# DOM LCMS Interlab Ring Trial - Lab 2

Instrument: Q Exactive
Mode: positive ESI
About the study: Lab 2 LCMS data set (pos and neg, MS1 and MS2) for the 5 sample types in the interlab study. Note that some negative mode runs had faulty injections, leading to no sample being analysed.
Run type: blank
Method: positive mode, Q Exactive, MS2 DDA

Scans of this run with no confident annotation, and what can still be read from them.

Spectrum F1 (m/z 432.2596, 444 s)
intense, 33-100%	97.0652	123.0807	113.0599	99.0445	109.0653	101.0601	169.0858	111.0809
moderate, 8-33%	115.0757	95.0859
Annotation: C21H38NO8+; most likely C21H34O8 as [M+NH4]+. No structure assigned.
Peak assignments: 95.0859: C7H11+; 97.0652: C6H9O+; 99.0445: C5H7O2+; 101.0601: C5H9O2+; 109.0653: C7H9O+; 111.0809: C7H11O+; 113.0599: C6H9O2+; 115.0757: C6H11O2+; 169.0858: C9H13O3+

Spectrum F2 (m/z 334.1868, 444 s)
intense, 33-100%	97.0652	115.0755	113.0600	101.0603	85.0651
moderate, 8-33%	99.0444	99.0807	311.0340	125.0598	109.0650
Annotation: C15H28NO7+; most likely C15H24O7 as [M+NH4]+. No structure assigned.
Peak assignments: 85.0651: C5H9O+; 97.0652: C6H9O+; 99.0444: C5H7O2+; 99.0807: C6H11O+; 101.0603: C5H9O2+; 109.0650: C7H9O+; 113.0600: C6H9O2+; 115.0755: C6H11O2+; 125.0598: C7H9O2+

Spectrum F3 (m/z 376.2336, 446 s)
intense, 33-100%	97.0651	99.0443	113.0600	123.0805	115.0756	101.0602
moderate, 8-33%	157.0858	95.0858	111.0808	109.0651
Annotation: Best ion formula, uncertain: C18H34NO7+.
Candidates for C18H30O7 [M+NH4]+, with the chance of each: COC(=O)C=C(C)C(O)C1OCC(CC=CC(C)C(C)O)C(O)C1O, p=0.06; COC(=O)C=C(C)CC1OCC(O)(CC=CC(C)C(C)O)C(O)C1O, p=0.04; COC(=O)C=C(C)CC1OCC(C2OC2CC(C)C(C)O)C(O)C1O, p=0.03; none of these, p=0.87
Peak assignments: 95.0858: C7H11+; 97.0651: C6H9O+; 99.0443: C5H7O2+; 101.0602: C5H9O2+; 109.0651: C7H9O+; 111.0808: C7H11O+; 113.0600: C6H9O2+; 115.0756: C6H11O2+; 157.0858: C8H13O3+

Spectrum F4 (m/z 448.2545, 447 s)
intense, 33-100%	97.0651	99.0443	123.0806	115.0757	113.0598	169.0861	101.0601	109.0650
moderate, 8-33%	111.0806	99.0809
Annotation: Best ion formula, uncertain: C21H38NO9+. This ion alone may not settle the call.
Peak assignments: 97.0651: C6H9O+; 99.0443: C5H7O2+; 99.0809: C6H11O+; 101.0601: C5H9O2+; 109.0650: C7H9O+; 111.0806: C7H11O+; 113.0598: C6H9O2+; 115.0757: C6H11O2+; 169.0861: C9H13O3+

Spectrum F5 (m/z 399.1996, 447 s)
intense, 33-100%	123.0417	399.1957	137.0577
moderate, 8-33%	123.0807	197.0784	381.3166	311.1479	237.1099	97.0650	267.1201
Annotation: By mass alone: 97.0650 C6H9O+. Formula candidates: C18H32NaO8+ (91% of fragment height). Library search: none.

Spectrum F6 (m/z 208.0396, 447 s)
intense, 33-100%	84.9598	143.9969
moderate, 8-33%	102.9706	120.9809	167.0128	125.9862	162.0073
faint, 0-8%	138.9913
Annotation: Probably not a sample metabolite as such: calcium adduct ion, CaC7H10N3O2+.

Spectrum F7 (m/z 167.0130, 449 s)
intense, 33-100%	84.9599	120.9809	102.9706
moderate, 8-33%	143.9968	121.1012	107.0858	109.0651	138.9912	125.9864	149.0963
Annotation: Likely inorganic or metal-containing ion. This scan alone may not settle the call.

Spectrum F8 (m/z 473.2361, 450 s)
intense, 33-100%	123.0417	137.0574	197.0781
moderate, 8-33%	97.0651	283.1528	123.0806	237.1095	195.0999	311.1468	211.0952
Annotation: Best ion formula, uncertain: C21H38NaO10+. This ion alone may not settle the call.
Peak assignments: 97.0651: C6H9O+; 123.0417: C5H8NaO2+; 137.0574: C6H10NaO2+; 195.0999: C9H16NaO3+; 197.0781: C8H14NaO4+; 211.0952: C9H16NaO4+; 237.1095: C11H18NaO4+; 283.1528: C13H24NaO5+; 311.1468: C14H24NaO6+

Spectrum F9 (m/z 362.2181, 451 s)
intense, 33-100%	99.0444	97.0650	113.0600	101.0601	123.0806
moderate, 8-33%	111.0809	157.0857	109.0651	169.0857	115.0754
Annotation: C17H32NO7+; most likely C17H28O7 as [M+NH4]+. No structure assigned.
Peak assignments: 97.0650: C6H9O+; 99.0444: C5H7O2+; 101.0601: C5H9O2+; 109.0651: C7H9O+; 111.0809: C7H11O+; 113.0600: C6H9O2+; 115.0754: C6H11O2+; 157.0857: C8H13O3+; 169.0857: C9H13O3+

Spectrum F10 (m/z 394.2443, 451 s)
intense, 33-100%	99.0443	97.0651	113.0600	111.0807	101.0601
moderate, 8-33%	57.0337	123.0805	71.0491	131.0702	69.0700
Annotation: C18H36NO8+; most likely C18H32O8 as [M+NH4]+. No structure assigned.
Peak assignments: 57.0337: C3H5O+; 69.0700: C5H9+; 71.0491: C4H7O+; 97.0651: C6H9O+; 99.0443: C5H7O2+; 101.0601: C5H9O2+; 111.0807: C7H11O+; 113.0600: C6H9O2+; 131.0702: C6H11O3+

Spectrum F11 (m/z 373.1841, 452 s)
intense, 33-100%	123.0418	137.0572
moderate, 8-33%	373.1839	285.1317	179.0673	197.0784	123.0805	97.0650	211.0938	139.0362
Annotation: By mass alone: 97.0650 C6H9O+. Formula candidates: C16H30NaO8+ (94% of fragment height). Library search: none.

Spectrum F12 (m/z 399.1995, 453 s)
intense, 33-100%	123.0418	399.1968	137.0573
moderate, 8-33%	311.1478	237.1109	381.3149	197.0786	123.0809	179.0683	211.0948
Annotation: Formula candidates: C18H32NaO8+ (90% of fragment height). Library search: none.

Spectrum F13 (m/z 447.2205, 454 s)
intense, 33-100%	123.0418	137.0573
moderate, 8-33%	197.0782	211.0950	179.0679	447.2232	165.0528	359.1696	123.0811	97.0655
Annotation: Best ion formula, uncertain: C19H36NaO10+. This ion alone may not settle the call.
Peak assignments: 97.0655: C6H9O+; 123.0418: C5H8NaO2+; 137.0573: C6H10NaO2+; 165.0528: C7H10NaO3+; 179.0679: C8H12NaO3+; 197.0782: C8H14NaO4+; 211.0950: C9H16NaO4+; 447.2232: precursor

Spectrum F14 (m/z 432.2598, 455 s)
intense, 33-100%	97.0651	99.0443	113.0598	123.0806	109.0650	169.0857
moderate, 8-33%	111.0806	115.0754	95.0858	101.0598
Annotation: C21H38NO8+; most likely C21H34O8 as [M+NH4]+. No structure assigned.
Peak assignments: 95.0858: C7H11+; 97.0651: C6H9O+; 99.0443: C5H7O2+; 101.0598: C5H9O2+; 109.0650: C7H9O+; 111.0806: C7H11O+; 113.0598: C6H9O2+; 115.0754: C6H11O2+; 169.0857: C9H13O3+

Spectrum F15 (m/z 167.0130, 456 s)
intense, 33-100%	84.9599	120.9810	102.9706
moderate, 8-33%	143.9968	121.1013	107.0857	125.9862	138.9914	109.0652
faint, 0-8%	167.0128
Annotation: Likely inorganic or metal-containing ion. This scan alone may not settle the call.

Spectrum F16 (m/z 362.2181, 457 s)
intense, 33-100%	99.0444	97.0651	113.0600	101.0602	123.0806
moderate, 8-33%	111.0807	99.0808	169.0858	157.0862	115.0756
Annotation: C17H32NO7+; most likely C17H28O7 as [M+NH4]+. No structure assigned.
Peak assignments: 97.0651: C6H9O+; 99.0444: C5H7O2+; 99.0808: C6H11O+; 101.0602: C5H9O2+; 111.0807: C7H11O+; 113.0600: C6H9O2+; 115.0756: C6H11O2+; 157.0862: C8H13O3+; 169.0858: C9H13O3+

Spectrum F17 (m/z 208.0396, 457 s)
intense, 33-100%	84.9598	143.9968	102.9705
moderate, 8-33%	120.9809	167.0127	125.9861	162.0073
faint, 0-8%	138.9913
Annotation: Probably not a sample metabolite as such: calcium adduct ion, CaC7H10N3O2+.

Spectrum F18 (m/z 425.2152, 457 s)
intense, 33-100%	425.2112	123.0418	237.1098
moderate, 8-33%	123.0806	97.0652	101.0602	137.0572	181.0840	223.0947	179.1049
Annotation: By mass alone: 101.0602 C5H9O2+, 97.0652 C6H9O+. Formula: undetermined. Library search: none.

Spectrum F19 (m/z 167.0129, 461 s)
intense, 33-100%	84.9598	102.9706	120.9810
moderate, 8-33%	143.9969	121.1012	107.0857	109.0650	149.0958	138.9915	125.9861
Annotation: Likely inorganic or metal-containing ion. This scan alone may not settle the call.

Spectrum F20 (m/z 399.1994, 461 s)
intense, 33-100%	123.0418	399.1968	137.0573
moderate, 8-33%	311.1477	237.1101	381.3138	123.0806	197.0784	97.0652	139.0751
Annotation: By mass alone: 97.0652 C6H9O+. Formula candidates: C18H32NaO8+ (87% of fragment height). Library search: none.

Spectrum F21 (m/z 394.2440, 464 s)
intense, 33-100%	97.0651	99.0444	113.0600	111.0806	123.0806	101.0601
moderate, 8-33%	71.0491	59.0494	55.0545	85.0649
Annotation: C18H36NO8+; most likely C18H32O8 as [M+NH4]+. No structure assigned.
Peak assignments: 55.0545: C4H7+; 59.0494: C3H7O+; 71.0491: C4H7O+; 85.0649: C5H9O+; 97.0651: C6H9O+; 99.0444: C5H7O2+; 101.0601: C5H9O2+; 111.0806: C7H11O+; 113.0600: C6H9O2+

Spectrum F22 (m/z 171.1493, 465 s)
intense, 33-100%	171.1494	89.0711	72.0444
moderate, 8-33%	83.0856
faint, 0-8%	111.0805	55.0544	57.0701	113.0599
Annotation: C9H19N2O+; most likely C9H18N2O as [M+H]+. No structure assigned.
Candidates for C9H18N2O [M+H]+, with the chance of each: 3-Cyclohexyl-1,1-dimethylurea, CN(C)C(=O)NC1CCCCC1, p=0.28; none of these, p=0.72
Peak assignments: 55.0544: C4H7+; 57.0701: C4H9+; 72.0444: C3H6NO+; 83.0856: C6H11+; 89.0711: C3H9N2O+; 111.0805: C7H11O+; 171.1494: precursor

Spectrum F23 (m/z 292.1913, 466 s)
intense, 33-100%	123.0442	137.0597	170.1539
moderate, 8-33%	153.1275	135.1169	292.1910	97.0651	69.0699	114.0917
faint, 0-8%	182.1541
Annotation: Tentatively N-[(3,4-dihydroxyphenyl)methyl]-8-methylnon-6-enamide, CC(C)C=CCCCCC(=O)NCc1ccc(O)c(O)c1 (C17H25NO3, [M+H]+).
Candidates for C17H25NO3 [M+H]+, with the chance of each: N-[(3,4-dihydroxyphenyl)methyl]-8-methylnon-6-enamide, CC(C)C=CCCCCC(=O)NCc1ccc(O)c(O)c1, p=0.58; none of these, p=0.42
Peak assignments: 69.0699: C5H9+; 97.0651: C6H9O+; 114.0917: C6H12NO+; 123.0442: C7H7O2+; 135.1169: C10H15+; 137.0597: C8H9O2+; 153.1275: C10H17O+; 170.1539: C10H20NO+; 182.1541: C11H20NO+; 292.1910: precursor

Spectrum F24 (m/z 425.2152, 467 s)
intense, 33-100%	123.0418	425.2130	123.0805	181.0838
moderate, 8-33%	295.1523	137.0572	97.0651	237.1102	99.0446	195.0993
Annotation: C20H34NaO8+; most likely C20H34O8 as [M+Na]+. No structure assigned.
Peak assignments: 97.0651: C6H9O+; 99.0446: C5H7O2+; 123.0418: C5H8NaO2+; 137.0572: C6H10NaO2+; 181.0838: C8H14NaO3+; 195.0993: C9H16NaO3+; 237.1102: C11H18NaO4+; 295.1523: C14H24NaO5+; 425.2130: precursor

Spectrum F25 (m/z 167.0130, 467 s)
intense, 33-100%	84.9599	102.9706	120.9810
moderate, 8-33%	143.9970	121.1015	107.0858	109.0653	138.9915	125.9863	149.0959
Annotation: Likely inorganic or metal-containing ion.

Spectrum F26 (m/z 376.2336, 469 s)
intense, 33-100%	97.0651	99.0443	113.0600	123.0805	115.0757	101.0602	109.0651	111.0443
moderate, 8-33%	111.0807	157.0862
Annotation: Best ion formula, uncertain: C18H34NO7+.
Candidates for C18H30O7 [M+NH4]+, with the chance of each: COC(=O)C=C(C)C(O)C1OCC(CC=CC(C)C(C)O)C(O)C1O, p=0.06; COC(=O)C=C(C)CC1OCC(O)(CC=CC(C)C(C)O)C(O)C1O, p=0.04; none of these, p=0.90
Peak assignments: 97.0651: C6H9O+; 99.0443: C5H7O2+; 101.0602: C5H9O2+; 109.0651: C7H9O+; 111.0443: C6H7O2+; 111.0807: C7H11O+; 113.0600: C6H9O2+; 115.0757: C6H11O2+; 157.0862: C8H13O3+

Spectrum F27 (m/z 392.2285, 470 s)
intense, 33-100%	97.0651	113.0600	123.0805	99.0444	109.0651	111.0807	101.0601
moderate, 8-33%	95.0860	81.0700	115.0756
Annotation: Best ion formula, uncertain: C18H34NO8+.
Peak assignments: 81.0700: C6H9+; 95.0860: C7H11+; 97.0651: C6H9O+; 99.0444: C5H7O2+; 101.0601: C5H9O2+; 109.0651: C7H9O+; 111.0807: C7H11O+; 113.0600: C6H9O2+; 115.0756: C6H11O2+

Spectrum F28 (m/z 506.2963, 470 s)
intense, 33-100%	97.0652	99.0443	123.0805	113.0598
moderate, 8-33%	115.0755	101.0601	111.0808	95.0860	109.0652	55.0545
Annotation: Formula candidates: C24H44NO10+ (100% of fragment height); C28H44NO5S+ (100% of fragment height). Under C24H44NO10+: main product ions: 115.0755 C6H11O2+, 113.0598 C6H9O2+, 111.0808 C7H11O+, 109.0652 C7H9O+, 101.0601 C5H9O2+, 99.0443 C5H7O2+, 97.0652 C6H9O+, 95.0860 C7H11+, 55.0545 C4H7+. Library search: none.

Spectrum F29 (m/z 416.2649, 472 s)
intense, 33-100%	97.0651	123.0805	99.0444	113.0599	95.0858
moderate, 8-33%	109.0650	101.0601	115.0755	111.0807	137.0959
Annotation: C21H38NO7+; most likely C21H34O7 as [M+NH4]+. No structure assigned.
Peak assignments: 95.0858: C7H11+; 97.0651: C6H9O+; 99.0444: C5H7O2+; 101.0601: C5H9O2+; 109.0650: C7H9O+; 111.0807: C7H11O+; 113.0599: C6H9O2+; 115.0755: C6H11O2+

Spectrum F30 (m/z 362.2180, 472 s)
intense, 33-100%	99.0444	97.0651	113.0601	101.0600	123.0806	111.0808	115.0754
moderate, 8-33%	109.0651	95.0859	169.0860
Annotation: C17H32NO7+; most likely C17H28O7 as [M+NH4]+. No structure assigned.
Peak assignments: 95.0859: C7H11+; 97.0651: C6H9O+; 99.0444: C5H7O2+; 101.0600: C5H9O2+; 109.0651: C7H9O+; 111.0808: C7H11O+; 113.0601: C6H9O2+; 115.0754: C6H11O2+; 169.0860: C9H13O3+
